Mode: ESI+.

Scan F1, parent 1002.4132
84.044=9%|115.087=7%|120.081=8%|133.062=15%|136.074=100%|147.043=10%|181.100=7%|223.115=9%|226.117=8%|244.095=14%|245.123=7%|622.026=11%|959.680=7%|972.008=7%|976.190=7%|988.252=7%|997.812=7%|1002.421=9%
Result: Fragments with one fitting formula: 120.081 C8H10N+, 115.087 C5H11N2O+, 84.044 C4H6NO+. tR 123 s.

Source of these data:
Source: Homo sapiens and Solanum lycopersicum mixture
MS platform: maXis
Preparation in this study: Extraction in 70/30 MeOH/water, Oasis HLB SPE, resuspension with amitriptyline internal standard. UHPLC on Kinetex C18 or C18 polar columns, Maxis II qTOF, positive mode, triplicate injections.
Extract: 70/30 methanol/water, SPE Oasis HLB
Serum percent: 75
Material: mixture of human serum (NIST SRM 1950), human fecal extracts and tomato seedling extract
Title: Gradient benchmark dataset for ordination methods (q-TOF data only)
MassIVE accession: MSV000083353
